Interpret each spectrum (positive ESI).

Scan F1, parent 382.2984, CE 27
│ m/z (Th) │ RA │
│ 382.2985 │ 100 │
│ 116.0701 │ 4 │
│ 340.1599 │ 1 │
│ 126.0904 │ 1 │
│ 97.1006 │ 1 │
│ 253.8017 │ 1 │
By mass alone: 116.0701 C5H10NO2+, 97.1006 C7H13+. No confident formula. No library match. tR 7.3 min.

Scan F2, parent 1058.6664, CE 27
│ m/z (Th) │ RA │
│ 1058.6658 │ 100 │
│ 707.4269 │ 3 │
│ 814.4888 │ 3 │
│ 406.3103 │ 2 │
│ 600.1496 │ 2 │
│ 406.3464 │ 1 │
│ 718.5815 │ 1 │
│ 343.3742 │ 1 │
Best ion formula, uncertain: C53H93N7NaO13+. Estimated probability 0.66. tR 7.3 min.

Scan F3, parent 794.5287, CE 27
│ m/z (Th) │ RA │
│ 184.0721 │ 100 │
Likely the lipid PC 36:6;O (C44H76NO9P, [M+H]+). Estimated probability 0.87. tR 7.3 min.
Peak assignments: 184.0721 = C5H15NO4P+

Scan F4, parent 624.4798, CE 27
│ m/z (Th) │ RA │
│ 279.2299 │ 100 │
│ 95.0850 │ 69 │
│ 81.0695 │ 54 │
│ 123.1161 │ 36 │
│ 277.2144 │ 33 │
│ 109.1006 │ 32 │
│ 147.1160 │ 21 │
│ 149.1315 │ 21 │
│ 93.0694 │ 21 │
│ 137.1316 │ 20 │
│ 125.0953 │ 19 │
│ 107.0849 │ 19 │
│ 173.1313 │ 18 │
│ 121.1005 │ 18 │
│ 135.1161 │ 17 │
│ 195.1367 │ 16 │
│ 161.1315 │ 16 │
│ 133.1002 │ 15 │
Best ion formula, uncertain: C36H66NO7+. Estimated probability 0.69. tR 7.3 min.
Chance of each structure for C36H62O7 [M+NH4]+: CCCCCC1OC1CC=CCCCCCCCC(=O)OOOC(=O)CCCCCCCC=CCC1OC1CCCCC (in silico): 12% | none of these: 88%
Peak assignments: 279.2299 = C18H31O2+ | 277.2144 = C18H29O2+ | 195.1367 = C12H19O2+ | 173.1313 = C13H17+ | 161.1315 = C12H17+ | 149.1315 = C11H17+ | 147.1160 = C11H15+ | 137.1316 = C10H17+ | 135.1161 = C10H15+ | 133.1002 = C10H13+ | 125.0953 = C8H13O+ | 123.1161 = C9H15+ | 121.1005 = C9H13+ | 109.1006 = C8H13+ | 107.0849 = C8H11+ | 95.0850 = C7H11+ | 93.0694 = C7H9+ | 81.0695 = C6H9+

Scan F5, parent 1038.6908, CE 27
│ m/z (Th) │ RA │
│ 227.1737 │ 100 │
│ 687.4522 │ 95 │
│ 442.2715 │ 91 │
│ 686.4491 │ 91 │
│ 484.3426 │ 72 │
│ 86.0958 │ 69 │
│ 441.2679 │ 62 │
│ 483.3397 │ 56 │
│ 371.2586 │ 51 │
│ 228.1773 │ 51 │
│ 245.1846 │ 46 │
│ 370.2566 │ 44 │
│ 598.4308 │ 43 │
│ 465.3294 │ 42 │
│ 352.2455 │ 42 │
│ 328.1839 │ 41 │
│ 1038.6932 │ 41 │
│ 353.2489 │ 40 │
Best ion formula, uncertain: C53H94N7O13+. What was isolated is the M+2 isotope of that ion. Estimated probability 0.61. tR 7.3 min.

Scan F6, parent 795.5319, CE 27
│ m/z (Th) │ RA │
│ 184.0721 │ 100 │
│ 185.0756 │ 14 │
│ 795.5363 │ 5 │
Tentatively the lipid PC 36:6;O (C44H76NO9P, [M+H]+). What was isolated is the M+1 isotope of that ion. Estimated probability 0.52. tR 7.4 min.

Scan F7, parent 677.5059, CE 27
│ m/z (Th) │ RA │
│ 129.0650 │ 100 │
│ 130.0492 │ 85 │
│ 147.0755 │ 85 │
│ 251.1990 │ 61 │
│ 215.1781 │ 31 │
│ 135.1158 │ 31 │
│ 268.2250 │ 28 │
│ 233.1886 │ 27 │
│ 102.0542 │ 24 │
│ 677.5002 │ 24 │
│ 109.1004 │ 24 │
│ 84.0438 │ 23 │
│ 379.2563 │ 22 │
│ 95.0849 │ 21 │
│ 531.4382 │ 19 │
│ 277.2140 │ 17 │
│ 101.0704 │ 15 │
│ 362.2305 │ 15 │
C39H69N2O7+; most likely C39H68N2O7 as [M+H]+. No structure assigned. Estimated probability 0.79. tR 7.4 min.
Peak assignments: 677.5002 = C39H69N2O7+ precursor | 531.4382 = C34H59O4+ (C5H10N2O3 lost) | 379.2563 = C21H35N2O4+ | 362.2305 = C21H32NO4+ | 277.2140 = C18H29O2+ | 268.2250 = C16H30NO2+ | 251.1990 = C16H27O2+ | 233.1886 = C16H25O+ | 215.1781 = C16H23+ | 147.0755 = C5H11N2O3+ | 135.1158 = C10H15+ | 130.0492 = C5H8NO3+ | 129.0650 = C5H9N2O2+ | 109.1004 = C8H13+ | 102.0542 = C4H8NO2+ | 101.0704 = C4H9N2O+ | 95.0849 = C7H11+ | 84.0438 = C4H6NO+

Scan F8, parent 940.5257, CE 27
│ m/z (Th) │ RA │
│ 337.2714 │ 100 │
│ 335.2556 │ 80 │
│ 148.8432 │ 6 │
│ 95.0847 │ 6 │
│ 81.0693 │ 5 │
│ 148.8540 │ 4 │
Best ion formula, uncertain: C45H84NO15P2+. Another ion of the same compound would help confirm this. Estimated probability 0.73. tR 7.4 min.
Peak assignments: 337.2714 = C21H37O3+ | 335.2556 = C21H35O3+ | 95.0847 = C7H11+ | 81.0693 = C6H9+

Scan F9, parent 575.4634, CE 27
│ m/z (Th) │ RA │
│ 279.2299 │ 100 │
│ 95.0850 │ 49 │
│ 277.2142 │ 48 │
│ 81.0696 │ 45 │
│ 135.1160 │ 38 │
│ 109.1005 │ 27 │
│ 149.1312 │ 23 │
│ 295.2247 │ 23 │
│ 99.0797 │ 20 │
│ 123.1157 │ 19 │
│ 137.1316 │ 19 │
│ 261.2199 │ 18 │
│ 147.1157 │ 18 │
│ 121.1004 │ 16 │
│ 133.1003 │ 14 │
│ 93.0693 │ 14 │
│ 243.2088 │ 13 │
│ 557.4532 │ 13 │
Best ion formula, uncertain: C36H63O5+. Estimated probability 0.69. tR 7.4 min.
Peak assignments: 557.4532 = C36H61O4+ (H2O lost) | 295.2247 = C18H31O3+ | 279.2299 = C18H31O2+ | 277.2142 = C18H29O2+ | 261.2199 = C18H29O+ | 243.2088 = C18H27+ | 149.1312 = C11H17+ | 147.1157 = C11H15+ | 137.1316 = C10H17+ | 135.1160 = C10H15+ | 133.1003 = C10H13+ | 123.1157 = C9H15+ | 121.1004 = C9H13+ | 109.1005 = C8H13+ | 99.0797 = C6H11O+ | 95.0850 = C7H11+ | 93.0693 = C7H9+ | 81.0696 = C6H9+

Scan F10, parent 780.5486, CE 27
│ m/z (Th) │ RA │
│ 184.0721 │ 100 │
C44H79NO8P+; most likely C44H78NO8P as [M+H]+. No structure assigned. This scan alone may not settle the call. Estimated probability 0.82. tR 7.4 min.
Peak assignments: 184.0721 = C5H15NO4P+

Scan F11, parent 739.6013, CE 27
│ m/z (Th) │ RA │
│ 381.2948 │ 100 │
Best ion formula, uncertain: C42H84NaO8+. This scan alone may not settle the call. Estimated probability 0.79. tR 7.4 min.

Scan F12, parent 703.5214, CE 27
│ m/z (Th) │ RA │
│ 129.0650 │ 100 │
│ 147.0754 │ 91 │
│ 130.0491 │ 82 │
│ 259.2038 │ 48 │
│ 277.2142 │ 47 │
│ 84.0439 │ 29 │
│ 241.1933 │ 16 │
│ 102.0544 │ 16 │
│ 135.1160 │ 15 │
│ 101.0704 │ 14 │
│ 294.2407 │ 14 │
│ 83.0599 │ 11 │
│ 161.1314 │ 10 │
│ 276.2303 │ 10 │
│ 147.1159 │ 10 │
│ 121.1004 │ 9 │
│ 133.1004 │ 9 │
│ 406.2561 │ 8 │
Best ion formula, uncertain: C41H71N2O7+. Another ion of the same compound would help confirm this. Estimated probability 0.66. tR 7.5 min.
Peak assignments: 406.2561 = C23H36NO5+ | 294.2407 = C18H32NO2+ | 277.2142 = C18H29O2+ | 276.2303 = C18H30NO+ | 259.2038 = C18H27O+ | 241.1933 = C18H25+ | 161.1314 = C12H17+ | 147.1159 = C11H15+ | 147.0754 = C5H11N2O3+ | 135.1160 = C10H15+ | 133.1004 = C10H13+ | 130.0491 = C5H8NO3+ | 129.0650 = C5H9N2O2+ | 121.1004 = C9H13+ | 102.0544 = C4H8NO2+ | 101.0704 = C4H9N2O+ | 84.0439 = C4H6NO+ | 83.0599 = C4H7N2+

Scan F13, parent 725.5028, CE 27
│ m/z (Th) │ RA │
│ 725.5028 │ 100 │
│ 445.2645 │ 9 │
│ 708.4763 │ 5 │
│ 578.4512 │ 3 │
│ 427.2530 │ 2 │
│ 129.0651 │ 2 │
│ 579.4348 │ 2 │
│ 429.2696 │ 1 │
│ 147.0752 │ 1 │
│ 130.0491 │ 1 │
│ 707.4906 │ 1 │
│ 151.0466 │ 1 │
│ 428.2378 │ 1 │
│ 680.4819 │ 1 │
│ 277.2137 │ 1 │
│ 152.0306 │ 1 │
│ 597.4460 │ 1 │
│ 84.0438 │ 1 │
C41H70N2NaO7+; most likely C41H70N2O7 as [M+Na]+. No structure assigned. Estimated probability 0.77. tR 7.5 min.
Peak assignments: 725.5028 = C41H70N2NaO7+ precursor | 708.4763 = C41H67NNaO7+ (NH3 lost) | 707.4906 = C41H68N2NaO6+ (H2O lost) | 680.4819 = C40H67NNaO6+ (CH3NO lost) | 427.2530 = C23H36N2NaO4+ | 152.0306 = C5H7NNaO3+ | 151.0466 = C5H8N2NaO2+ | 147.0752 = C5H11N2O3+ | 130.0491 = C5H8NO3+ | 129.0651 = C5H9N2O2+ | 84.0438 = C4H6NO+

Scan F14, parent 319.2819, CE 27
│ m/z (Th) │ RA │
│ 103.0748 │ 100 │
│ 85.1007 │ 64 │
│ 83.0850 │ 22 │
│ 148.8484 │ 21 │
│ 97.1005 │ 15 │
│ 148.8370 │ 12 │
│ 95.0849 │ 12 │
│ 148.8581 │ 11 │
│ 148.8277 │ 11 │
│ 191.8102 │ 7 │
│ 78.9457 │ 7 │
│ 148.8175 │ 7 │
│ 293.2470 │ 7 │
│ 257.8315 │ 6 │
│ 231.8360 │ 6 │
Best ion formula, uncertain: C18H39O4+. This spectrum alone may not be enough to confirm it. Estimated probability 0.59. tR 7.5 min.
Chance of each structure for C18H38O4 [M+H]+: Triethylene Glycol Monododecyl Ether, CCCCCCCCCCCCOCCOCCOCCO: 27% | none of these: 73%
Peak assignments: 103.0748 = C5H11O2+ | 97.1005 = C7H13+ | 95.0849 = C7H11+ | 85.1007 = C6H13+ | 83.0850 = C6H11+

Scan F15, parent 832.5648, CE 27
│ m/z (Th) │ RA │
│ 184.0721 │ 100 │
Best ion formula, uncertain: C44H83NO11P+. Likely class: Glycerophospholipids. Estimated probability 0.72. tR 7.5 min.
Peak assignments: 184.0721 = C5H15NO4P+

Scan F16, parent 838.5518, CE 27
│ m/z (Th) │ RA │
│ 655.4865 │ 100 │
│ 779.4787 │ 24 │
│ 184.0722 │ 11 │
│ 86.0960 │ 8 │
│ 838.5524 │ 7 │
Likely the lipid PC 36:3;O2 (C44H82NO10P, [M+Na]+). Another ion of the same compound would help confirm this. Estimated probability 0.76. tR 7.5 min.
Peak assignments: 838.5524 = C44H82NNaO10P+ precursor | 779.4787 = C41H73NaO10P+ (C3H9N lost) | 86.0960 = C5H12N+

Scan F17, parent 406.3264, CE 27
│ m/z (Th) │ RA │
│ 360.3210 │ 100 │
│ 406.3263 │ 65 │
The ion is C23H45NNaO3+. This scan alone may not settle the call. Estimated probability 0.90. tR 7.6 min.
Chance of each structure for C23H45NO3 [M+Na]+: Serinolamide A, CCCCCCCCCCCCCC=CCCC(=O)N(C)C(CO)COC: 9% | 11-(dodecanoylamino)undecanoic acid, CCCCCCCCCCCC(=O)NCCCCCCCCCCC(=O)O: 3% | none of these: 88%
Peak assignments: 406.3263 = C23H45NNaO3+ precursor | 360.3210 = C22H43NNaO+ (CH2O2 lost)

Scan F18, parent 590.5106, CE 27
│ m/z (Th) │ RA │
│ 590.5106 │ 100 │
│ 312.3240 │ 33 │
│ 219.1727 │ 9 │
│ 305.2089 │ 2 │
Ranked ion formulas (unconfirmed): C37H68NO4+ 0.40. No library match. tR 7.6 min.

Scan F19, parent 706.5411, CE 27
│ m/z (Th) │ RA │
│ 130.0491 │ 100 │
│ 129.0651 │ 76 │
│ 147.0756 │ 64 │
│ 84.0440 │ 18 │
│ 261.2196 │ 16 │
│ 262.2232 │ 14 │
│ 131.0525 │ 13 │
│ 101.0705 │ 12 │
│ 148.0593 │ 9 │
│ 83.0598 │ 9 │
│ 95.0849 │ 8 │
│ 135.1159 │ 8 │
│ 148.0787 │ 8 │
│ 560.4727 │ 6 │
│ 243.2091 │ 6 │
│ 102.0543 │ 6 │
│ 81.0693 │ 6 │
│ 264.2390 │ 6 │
By mass alone: 135.1159 C10H15+, 130.0491 C5H8NO3+, 102.0543 C4H8NO2+, 101.0705 C4H9N2O+, 95.0849 C7H11+, 84.0440 C4H6NO+, 83.0598 C4H7N2+, 81.0693 C6H9+. Possible markers: 84.0440 (glutamate or glutamine fragment). No confident formula. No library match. tR 7.6 min.

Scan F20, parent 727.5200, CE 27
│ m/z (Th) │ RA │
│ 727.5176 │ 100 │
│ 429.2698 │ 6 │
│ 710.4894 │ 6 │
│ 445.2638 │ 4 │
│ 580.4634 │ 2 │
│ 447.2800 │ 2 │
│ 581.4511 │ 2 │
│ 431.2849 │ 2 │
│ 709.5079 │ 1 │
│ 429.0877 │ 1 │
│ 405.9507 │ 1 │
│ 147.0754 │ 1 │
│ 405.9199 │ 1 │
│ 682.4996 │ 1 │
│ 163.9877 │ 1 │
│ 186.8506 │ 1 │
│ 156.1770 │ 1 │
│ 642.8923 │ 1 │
Best ion formula, uncertain: C41H72N2NaO7+. Estimated probability 0.66. tR 7.6 min.
Chance of each structure for C41H72N2O7 [M+Na]+: CCCCCC=CCC=CCCCCCCCC(=O)OC(C=CCCCCCCCC)CCCCCCC(=O)NCC(=O)NC(CO)C(=O)O: 48% | none of these: 52%
Peak assignments: 727.5176 = C41H72N2NaO7+ precursor | 710.4894 = C41H69NNaO7+ (NH3 lost) | 709.5079 = C41H70N2NaO6+ (H2O lost) | 682.4996 = C40H69NNaO6+ (CH3NO lost) | 147.0754 = C5H11N2O3+

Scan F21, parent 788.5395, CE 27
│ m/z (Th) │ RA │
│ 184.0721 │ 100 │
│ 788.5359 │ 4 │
Likely the lipid PS 36:2 (C42H78NO10P, [M+H]+). Estimated probability 0.85. tR 7.6 min.
Peak assignments: 788.5359 = C42H79NO10P+ precursor | 184.0721 = C5H15NO4P+

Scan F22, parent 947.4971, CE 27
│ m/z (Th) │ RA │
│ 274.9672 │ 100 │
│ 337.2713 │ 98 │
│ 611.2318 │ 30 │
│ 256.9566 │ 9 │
Tentatively CCCCCC=CCC=CCCCCCCCC(=O)OCC(O)COP(=O)(O)OCC(O)COP(=O)(O)OCC(O)COC(=O)CCCCCCCC=CCC=CCCCCC or a related isomer (C45H82O15P2, [M+Na]+). Estimated probability 0.65. tR 7.6 min.
Chance of each structure for C45H82O15P2 [M+Na]+: CCCCCC=CCC=CCCCCCCCC(=O)OCC(O)COP(=O)(O)OCC(O)COP(=O)(O)OCC(O)COC(=O)CCCCCCCC=CCC=CCCCCC: 65% | none of these: 35%
Peak assignments: 256.9566 = C3H8NaO8P2+

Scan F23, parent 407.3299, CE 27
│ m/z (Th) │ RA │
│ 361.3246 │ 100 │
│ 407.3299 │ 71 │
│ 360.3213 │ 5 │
Best ion formula, uncertain: C23H45NNaO3+. What was isolated is the M+1 isotope of that ion. tR 7.6 min.

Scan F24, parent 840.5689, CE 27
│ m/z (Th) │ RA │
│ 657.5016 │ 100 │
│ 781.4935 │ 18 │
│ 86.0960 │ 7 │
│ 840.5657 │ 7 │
Likely the lipid PC 36:2;O2 (C44H84NO10P, [M+Na]+). Another ion of the same compound would help confirm this. Estimated probability 0.72. tR 7.6 min.
Peak assignments: 840.5657 = C44H84NNaO10P+ precursor | 781.4935 = C41H75NaO10P+ (C3H9N lost) | 86.0960 = C5H12N+

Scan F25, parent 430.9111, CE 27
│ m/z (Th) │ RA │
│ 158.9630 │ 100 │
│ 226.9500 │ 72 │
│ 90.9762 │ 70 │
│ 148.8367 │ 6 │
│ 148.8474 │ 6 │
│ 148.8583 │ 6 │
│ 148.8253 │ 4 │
Reads as inorganic or metal-containing ion. Estimated probability 0.80. tR 7.6 min.

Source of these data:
Source: Helicoverpa armigera
Acquired on: Thermo Fusion Tribrid Orbitrap
Time: early response (0.5-6 h)
Treatment: artificial diet with rCanPI-7 protease inhibitor
Material: whole larvae
Medium: artificial diet
Method: positive mode
This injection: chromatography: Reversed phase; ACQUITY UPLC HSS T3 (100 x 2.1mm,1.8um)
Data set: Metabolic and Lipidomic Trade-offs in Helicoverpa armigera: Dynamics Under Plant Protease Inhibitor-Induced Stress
